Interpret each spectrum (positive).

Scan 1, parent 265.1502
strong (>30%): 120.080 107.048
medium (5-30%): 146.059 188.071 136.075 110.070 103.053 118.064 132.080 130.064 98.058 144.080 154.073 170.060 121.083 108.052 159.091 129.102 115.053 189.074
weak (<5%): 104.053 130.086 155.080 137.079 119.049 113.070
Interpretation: Candidate ion formulas, none certain: C14H21N2O3+ (score 0.12, explains 94%). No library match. Elutes at 2.4 min.

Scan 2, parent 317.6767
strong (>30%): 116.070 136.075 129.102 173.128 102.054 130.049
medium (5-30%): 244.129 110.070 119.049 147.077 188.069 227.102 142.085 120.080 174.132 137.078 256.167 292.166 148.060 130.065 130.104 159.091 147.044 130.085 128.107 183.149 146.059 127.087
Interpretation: Low-mass fragments fit 116.070 C5H10NO2+, 102.054 C4H8NO2+. No confident formula. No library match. Elutes at 2.6 min.

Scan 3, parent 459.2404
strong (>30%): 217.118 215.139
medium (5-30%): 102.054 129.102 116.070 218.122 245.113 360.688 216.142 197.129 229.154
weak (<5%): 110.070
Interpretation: Ion C20H35N4O8+, likely [M+H]+ of C20H34N4O8; structure open. Class: Polypeptides. Estimated probability 0.90. Elutes at 2.7 min.
Ranked candidates for C20H34N4O8 [M+H]+: CCC(C)C(NC(=O)C(N)CCC(=O)O)C(=O)N1CCCC1C(=O)NC(C(=O)O)C(C)O (in silico) (0.16) | CC(C)CC(NC(=O)C(N)CCC(=O)O)C(=O)N1CCCC1C(=O)NC(C(=O)O)C(C)O (in silico) (0.04) | none of these (0.80)
Assigned peaks: 217.118: C9H17N2O4+ | 197.129: C10H17N2O2+ | 116.070: C5H10NO2+ | 110.070: C5H8N3+ | 102.054: C4H8NO2+

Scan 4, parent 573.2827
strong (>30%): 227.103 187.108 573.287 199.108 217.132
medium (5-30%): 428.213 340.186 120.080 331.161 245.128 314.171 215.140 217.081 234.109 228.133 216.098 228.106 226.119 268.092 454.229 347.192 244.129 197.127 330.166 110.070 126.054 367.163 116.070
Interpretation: Ion C24H41N6O10+, likely [M+H]+ of C24H40N6O10; structure open. A better scan would help confirm this. Estimated probability 0.85. Elutes at 2.7 min.
Assigned peaks: 573.287: C24H41N6O10+ (precursor) | 454.229: C20H32N5O7+ | 245.128: C14H17N2O2+ | 228.133: C10H18N3O3+ | 217.132: C13H17N2O+ | 199.108: C9H15N2O3+ | 197.127: C10H17N2O2+ | 187.108: C8H15N2O3+ | 126.054: C6H8NO2+ | 116.070: C5H10NO2+ | 110.070: C5H8N3+

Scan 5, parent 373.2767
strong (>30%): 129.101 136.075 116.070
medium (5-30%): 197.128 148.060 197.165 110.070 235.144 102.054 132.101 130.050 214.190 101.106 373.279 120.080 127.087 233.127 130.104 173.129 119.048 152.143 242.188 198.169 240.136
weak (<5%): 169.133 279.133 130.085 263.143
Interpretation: Low-mass fragments fit 116.070 C5H10NO2+, 102.054 C4H8NO2+, 101.106 C5H13N2+. No confident formula. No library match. Elutes at 2.8 min.

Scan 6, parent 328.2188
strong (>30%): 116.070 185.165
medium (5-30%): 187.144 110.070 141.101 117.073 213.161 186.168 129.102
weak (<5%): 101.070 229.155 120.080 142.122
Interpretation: Tentatively Ile-Val-Pro, CCC(C)C(N)C(=O)NC(C(=O)N1CCCC1C(=O)O)C(C)C or a related isomer (C16H29N3O4, [M+H]+). Class: Carboxylic acids and derivatives. Estimated probability 0.52. Elutes at 2.8 min.
Ranked candidates for C16H29N3O4 [M+H]+: Val-Leu-Pro, CC(C)CC(NC(=O)C(N)C(C)C)C(=O)N1CCCC1C(=O)O (0.11) | Val-Ile-Pro, CCC(C)C(NC(=O)C(N)C(C)C)C(=O)N1CCCC1C(=O)O (0.10) | Ile-Val-Pro, CCC(C)C(N)C(=O)NC(C(=O)N1CCCC1C(=O)O)C(C)C (0.05) | none of these (0.74)
Assigned peaks: 213.161: C11H21N2O2+ | 187.144: C9H19N2O2+ | 185.165: C10H21N2O+ | 142.122: C8H16NO+ | 141.101: C7H13N2O+ | 116.070: C5H10NO2+ | 110.070: C5H8N3+ | 101.070: C4H9N2O+

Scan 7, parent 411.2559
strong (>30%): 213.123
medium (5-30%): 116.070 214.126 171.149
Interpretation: Likely CC(C)C(N)C(=O)NC(C(=O)N1CCCC1C(=O)N1CCCC1C(=O)O)C(C)C or a close isomer (C20H34N4O5, [M+H]+). Class: Polypeptides. Estimated probability 0.78. Elutes at 2.9 min.
Ranked candidates for C20H34N4O5 [M+H]+: CC(C)C(N)C(=O)NC(C(=O)N1CCCC1C(=O)N1CCCC1C(=O)O)C(C)C (0.78) | none of these (0.22)
Assigned peaks: 213.123: C10H17N2O3+ | 171.149: C9H19N2O+ | 116.070: C5H10NO2+

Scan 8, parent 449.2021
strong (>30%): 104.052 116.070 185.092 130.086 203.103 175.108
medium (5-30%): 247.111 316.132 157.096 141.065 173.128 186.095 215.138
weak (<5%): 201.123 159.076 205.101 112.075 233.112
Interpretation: Tentatively CSCCC(NC(=O)C(NC(=O)C(N)C(C)O)C(C)O)C(=O)N1CCCC1C(=O)O or a related isomer (C18H32N4O7S, [M+H]+). Class: Carboxylic acids and derivatives. Estimated probability 0.58. Elutes at 2.9 min.
Ranked candidates for C18H32N4O7S [M+H]+: CSCCC(NC(=O)C(NC(=O)C(N)C(C)O)C(C)O)C(=O)N1CCCC1C(=O)O (0.58) | none of these (0.42)
Assigned peaks: 316.132: C13H22N3O4S+ | 203.103: C8H15N2O4+ | 201.123: C9H17N2O3+ | 185.092: C8H13N2O3+ | 175.108: C7H15N2O3+ | 173.128: C8H17N2O2+ | 159.076: C6H11N2O3+ | 157.096: C7H13N2O2+ | 141.065: C6H9N2O2+ | 130.086: C6H12NO2+ | 116.070: C5H10NO2+ | 112.075: C6H10NO+ | 104.052: C4H10NS+

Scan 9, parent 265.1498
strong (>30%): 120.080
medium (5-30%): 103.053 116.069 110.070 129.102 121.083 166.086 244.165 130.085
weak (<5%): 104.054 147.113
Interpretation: Ion C14H21N2O3+, likely [M+H]+ of C14H20N2O3; structure open. Class: Carboxylic acids and derivatives. A better scan would help confirm this. Estimated probability 0.83. Elutes at 2.9 min.
Assigned peaks: 166.086: C9H12NO2+ (loss of C5H9NO) | 147.113: C6H15N2O2+ | 130.085: C6H12NO2+ | 116.069: C5H10NO2+ | 103.053: C8H7+

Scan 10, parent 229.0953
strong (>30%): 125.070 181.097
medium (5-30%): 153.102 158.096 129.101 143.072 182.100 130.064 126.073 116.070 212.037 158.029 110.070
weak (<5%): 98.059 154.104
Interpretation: Candidate ion formulas, none certain: C13H13N2O2+ (score 0.64, explains 71%). Assuming C13H13N2O2+: fragment formulas: 158.096 C11H12N+, 130.064 C9H8N+, 125.070 C6H9N2O+, 98.059 C5H8NO+. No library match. Elutes at 2.9 min.

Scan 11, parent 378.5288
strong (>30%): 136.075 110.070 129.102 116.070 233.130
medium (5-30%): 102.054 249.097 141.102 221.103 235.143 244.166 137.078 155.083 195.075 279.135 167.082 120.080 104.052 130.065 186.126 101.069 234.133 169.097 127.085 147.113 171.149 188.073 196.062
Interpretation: Low-mass fragments fit 116.070 C5H10NO2+, 102.054 C4H8NO2+, 101.069 C4H9N2O+. No confident formula. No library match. Elutes at 3.0 min.

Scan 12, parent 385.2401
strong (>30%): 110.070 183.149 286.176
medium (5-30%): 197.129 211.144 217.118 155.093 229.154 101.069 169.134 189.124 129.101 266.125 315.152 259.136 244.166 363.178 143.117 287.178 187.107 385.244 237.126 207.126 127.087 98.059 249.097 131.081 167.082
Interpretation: Ion C18H33N4O5+, likely [M+H]+ of C18H32N4O5; structure open. A better scan would help confirm this. Estimated probability 0.85. Elutes at 3.1 min.
Assigned peaks: 385.244: C18H33N4O5+ (precursor) | 286.176: C13H24N3O4+ (loss of C5H9NO) | 259.136: C10H19N4O4+ | 217.118: C9H17N2O4+ | 211.144: C11H19N2O2+ | 197.129: C10H17N2O2+ | 187.107: C8H15N2O3+ | 169.134: C9H17N2O+ | 167.082: C8H11N2O2+ | 155.093: C6H11N4O+ | 143.117: C7H15N2O+ | 131.081: C5H11N2O2+ | 127.087: C6H11N2O+ | 110.070: C5H8N3+ | 101.069: C4H9N2O+ | 98.059: C5H8NO+

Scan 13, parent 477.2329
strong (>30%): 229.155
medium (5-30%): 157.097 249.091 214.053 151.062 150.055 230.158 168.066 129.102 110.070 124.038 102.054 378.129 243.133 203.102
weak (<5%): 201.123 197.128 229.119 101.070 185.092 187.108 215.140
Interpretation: Ion C20H37N4O7S+, likely [M+H]+ of C20H36N4O7S; structure open. Class: Polypeptides. Estimated probability 0.89. Elutes at 3.1 min.
Ranked candidates for C20H36N4O7S [M+H]+: CCC(C)C(NC(=O)C1CCCN1C(=O)C(CCS(C)=O)NC(=O)C(N)C(C)O)C(=O)O (in silico) (0.08) | CC(C)CC(NC(=O)C1CCCN1C(=O)C(CCS(C)=O)NC(=O)C(N)C(C)O)C(=O)O (in silico) (0.03) | none of these (0.89)
Assigned peaks: 378.129: C14H24N3O7S+ (loss of C6H13N) | 243.133: C11H19N2O4+ | 214.053: C9H12NO3S+ | 203.102: C8H15N2O4+ | 201.123: C9H17N2O3+ | 197.128: C10H17N2O2+ | 187.108: C8H15N2O3+ | 185.092: C8H13N2O3+ | 157.097: C7H13N2O2+ | 150.055: C8H8NO2+ | 124.038: C6H6NO2+ | 110.070: C5H8N3+ | 102.054: C4H8NO2+ | 101.070: C4H9N2O+

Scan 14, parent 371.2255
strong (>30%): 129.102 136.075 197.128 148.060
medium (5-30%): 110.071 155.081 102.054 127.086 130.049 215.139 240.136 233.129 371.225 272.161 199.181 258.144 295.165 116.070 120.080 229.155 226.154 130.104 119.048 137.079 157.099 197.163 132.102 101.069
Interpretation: Low-mass fragments fit 116.070 C5H10NO2+, 102.054 C4H8NO2+, 101.069 C4H9N2O+. No confident formula. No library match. Elutes at 3.1 min.

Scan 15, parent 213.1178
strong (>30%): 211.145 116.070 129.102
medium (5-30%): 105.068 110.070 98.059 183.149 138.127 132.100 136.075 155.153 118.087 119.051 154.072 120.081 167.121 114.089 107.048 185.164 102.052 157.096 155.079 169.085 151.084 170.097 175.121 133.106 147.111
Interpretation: No confident formula. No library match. Elutes at 3.1 min.

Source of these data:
Species: Photorhabdus or Xenorhabdus
Acquired on: impact
Preparation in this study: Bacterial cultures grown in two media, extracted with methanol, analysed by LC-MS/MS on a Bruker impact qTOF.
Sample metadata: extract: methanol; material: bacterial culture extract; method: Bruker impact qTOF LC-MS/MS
Title: PhotoXeno Thai screen
Keywords: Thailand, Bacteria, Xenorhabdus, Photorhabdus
